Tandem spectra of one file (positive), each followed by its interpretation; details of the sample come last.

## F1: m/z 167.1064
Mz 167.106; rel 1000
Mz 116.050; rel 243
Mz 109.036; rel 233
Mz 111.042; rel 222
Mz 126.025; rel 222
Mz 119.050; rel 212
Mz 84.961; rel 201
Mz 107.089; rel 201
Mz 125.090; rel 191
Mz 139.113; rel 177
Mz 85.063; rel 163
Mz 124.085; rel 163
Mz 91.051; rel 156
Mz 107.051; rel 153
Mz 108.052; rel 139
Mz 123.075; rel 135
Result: Likely formula C10H14O2 ([M+H]+, ion C10H15O2+). It comes off at 316 s.

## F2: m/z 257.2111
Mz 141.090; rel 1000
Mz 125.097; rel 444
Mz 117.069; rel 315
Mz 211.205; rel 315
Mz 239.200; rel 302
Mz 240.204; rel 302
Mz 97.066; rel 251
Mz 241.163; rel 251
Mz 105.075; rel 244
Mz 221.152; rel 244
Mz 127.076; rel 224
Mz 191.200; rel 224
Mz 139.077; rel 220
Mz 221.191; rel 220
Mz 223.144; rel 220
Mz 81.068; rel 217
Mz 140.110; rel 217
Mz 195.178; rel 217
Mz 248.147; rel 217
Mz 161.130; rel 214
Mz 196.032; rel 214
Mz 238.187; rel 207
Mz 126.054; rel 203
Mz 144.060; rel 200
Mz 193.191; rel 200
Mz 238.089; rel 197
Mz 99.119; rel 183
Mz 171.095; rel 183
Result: Ion formula C15H29O3+; adduct and structure open. This scan alone may not settle the call. It comes off at 316 s.

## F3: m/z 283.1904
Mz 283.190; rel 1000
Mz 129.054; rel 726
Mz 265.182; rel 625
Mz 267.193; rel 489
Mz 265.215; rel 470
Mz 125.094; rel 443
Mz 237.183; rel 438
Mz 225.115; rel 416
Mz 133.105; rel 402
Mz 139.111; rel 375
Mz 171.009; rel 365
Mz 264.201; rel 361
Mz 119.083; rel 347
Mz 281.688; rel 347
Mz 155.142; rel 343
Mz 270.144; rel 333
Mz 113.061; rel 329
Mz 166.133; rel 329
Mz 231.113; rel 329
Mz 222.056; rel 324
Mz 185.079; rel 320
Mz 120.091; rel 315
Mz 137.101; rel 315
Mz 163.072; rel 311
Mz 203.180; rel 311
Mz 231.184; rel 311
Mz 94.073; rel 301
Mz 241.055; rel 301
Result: Ion formula probably C16H27O4+. This ion alone may not settle the call. It comes off at 317 s.

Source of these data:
Listed for the study as a whole: Homo sapiens, environmental samples
Mass spectrometer: maXis
Preparation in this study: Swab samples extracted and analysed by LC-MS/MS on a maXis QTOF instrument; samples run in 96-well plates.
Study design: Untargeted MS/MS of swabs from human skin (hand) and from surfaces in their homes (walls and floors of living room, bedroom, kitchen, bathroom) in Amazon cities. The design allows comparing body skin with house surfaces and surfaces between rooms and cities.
Material: house wall surface
Dataset: Amazon skin and environmental samples
Keywords: Amazon, skin, environment
Repository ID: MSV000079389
